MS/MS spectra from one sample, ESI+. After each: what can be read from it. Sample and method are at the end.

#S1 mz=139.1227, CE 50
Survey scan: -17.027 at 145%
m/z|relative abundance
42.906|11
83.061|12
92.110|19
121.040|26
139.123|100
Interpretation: The ion is C8H15N2+. RT = 4.1 min

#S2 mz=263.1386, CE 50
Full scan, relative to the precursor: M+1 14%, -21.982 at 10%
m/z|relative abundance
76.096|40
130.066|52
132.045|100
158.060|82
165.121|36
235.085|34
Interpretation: Ion formula probably C14H19N2O3+. RT = 4.1 min.
Peak formulas, by exact mass: 130.066 C9H8N+ | 132.045 C8H6NO+ | 158.060 C10H8NO+

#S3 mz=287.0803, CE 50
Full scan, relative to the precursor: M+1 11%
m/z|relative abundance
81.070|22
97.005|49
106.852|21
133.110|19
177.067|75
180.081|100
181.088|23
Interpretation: Ion formula probably C9H21O6P2+. Much of the strong signal is not assigned to this ion. RT = 4.1 min

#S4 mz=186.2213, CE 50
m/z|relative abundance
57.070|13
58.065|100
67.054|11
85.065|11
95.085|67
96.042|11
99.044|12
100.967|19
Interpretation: The ion is C12H28N+. The spectrum may be mixed. RT = 4.1 min

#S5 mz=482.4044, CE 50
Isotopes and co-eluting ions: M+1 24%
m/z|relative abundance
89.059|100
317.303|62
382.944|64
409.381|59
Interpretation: Ion formula probably C25H56NO7+. A better scan would help confirm this. RT = 4.1 min

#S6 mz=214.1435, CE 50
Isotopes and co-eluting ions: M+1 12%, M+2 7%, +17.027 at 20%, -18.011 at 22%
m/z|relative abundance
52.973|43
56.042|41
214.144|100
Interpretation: Ion formula probably C11H20NO3+. A better scan would help confirm this. RT = 4.0 min

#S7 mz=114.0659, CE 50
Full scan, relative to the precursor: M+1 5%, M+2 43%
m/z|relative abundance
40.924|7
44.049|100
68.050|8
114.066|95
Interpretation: Ion C4H8N3O+, likely [M+H]+ of C4H7N3O; structure open. RT = 4.1 min.
Peak formulas, by exact mass: 44.049 C2H6N+ loss of C2H2N2O | 114.066 precursor
Ranked candidates for C4H7N3O [M+H]+: 0.37 Creatinine, CN1CC(=O)NC1=N | 0.63 other

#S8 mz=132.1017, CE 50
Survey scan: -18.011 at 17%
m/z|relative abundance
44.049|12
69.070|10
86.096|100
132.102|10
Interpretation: Likely Leucine, CC(C)CC(N)C(=O)O or a close isomer (C6H13NO2, [M+H]+). RT = 4.1 min.
Peak formulas, by exact mass: 44.049 C2H6N+ loss of C4H8O2 | 69.070 C5H9+ loss of CH5NO2 | 86.096 C5H12N+ loss of CH2O2 | 132.102 precursor
Ranked candidates for C6H13NO2 [M+H]+: 0.82 Leucine, CC(C)CC(N)C(=O)O | 0.18 other

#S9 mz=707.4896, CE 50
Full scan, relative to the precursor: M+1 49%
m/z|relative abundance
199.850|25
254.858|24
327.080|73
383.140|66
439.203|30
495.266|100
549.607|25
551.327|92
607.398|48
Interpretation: Ranked ion formulas (unconfirmed): C43H68N2O4P+, score 0.18. RT = 4.1 min

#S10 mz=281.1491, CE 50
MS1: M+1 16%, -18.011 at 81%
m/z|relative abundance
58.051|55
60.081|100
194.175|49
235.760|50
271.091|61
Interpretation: Ion formula probably C14H21N2O4+. This ion alone may not settle the call. Much of the strong signal is not assigned to this ion. RT = 4.1 min

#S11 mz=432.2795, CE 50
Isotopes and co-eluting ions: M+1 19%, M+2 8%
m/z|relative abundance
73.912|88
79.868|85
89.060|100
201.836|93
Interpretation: Ion formula probably C18H42NO10+. A better scan would help confirm this. Much of the strong signal is not assigned to this ion. RT = 4.1 min

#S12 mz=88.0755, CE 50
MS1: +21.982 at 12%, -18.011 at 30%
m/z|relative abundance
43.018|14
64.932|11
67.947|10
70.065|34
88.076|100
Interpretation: Ion C4H10NO+, likely [M+H]+ of C4H9NO; structure open. RT = 4.1 min.
Peak formulas, by exact mass: 43.018 C2H3O+ loss of C2H7N | 70.065 C4H8N+ loss of H2O | 88.076 precursor
Ranked candidates for C4H9NO [M+H]+: 0.32 2-(1-Aziridinyl)ethanol, OCCN1CC1 | 0.05 3-aminobut-3-en-2-ol, C=C(N)C(C)O | 0.04 (1-methylaziridin-2-yl)methanol, CN1CC1CO | 0.59 other

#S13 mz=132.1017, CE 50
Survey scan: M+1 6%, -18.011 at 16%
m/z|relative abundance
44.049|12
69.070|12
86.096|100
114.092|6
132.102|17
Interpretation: Likely Leucine, CC(C)CC(N)C(=O)O or a close isomer (C6H13NO2, [M+H]+). RT = 4.1 min.
Peak formulas, by exact mass: 44.049 C2H6N+ loss of C4H8O2 | 69.070 C5H9+ loss of CH5NO2 | 86.096 C5H12N+ loss of CH2O2 | 114.092 C6H12NO+ loss of H2O | 132.102 precursor
Ranked candidates for C6H13NO2 [M+H]+: 0.82 Leucine, CC(C)CC(N)C(=O)O | 0.18 other

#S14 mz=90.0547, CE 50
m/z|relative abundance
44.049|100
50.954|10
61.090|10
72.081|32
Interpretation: Ion C3H8NO2+, likely [M+H]+ of C3H7NO2; structure open. RT = 4.1 min.
Peak formulas, by exact mass: 44.049 C2H6N+ loss of CH2O2
Ranked candidates for C3H7NO2 [M+H]+: 0.34 Sarcosine, CNCC(=O)O | 0.66 other

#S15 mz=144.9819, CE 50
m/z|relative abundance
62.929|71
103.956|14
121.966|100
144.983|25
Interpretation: Reads as inorganic or metal-containing ion. A better scan would help confirm this. RT = 4.1 min

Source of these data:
Organism or sample type: Homo sapiens (uninfected)
Mass spectrometer: Thermo Orbitrap Exploris 240
Sample metadata: health: uninfected; time: 8 h; dose: 41 µM; material: red blood cells; chromatography: HILIC; Atlantis Premier BEH Z-HILIC (100 x 2.1mm, 1.7um)
Title: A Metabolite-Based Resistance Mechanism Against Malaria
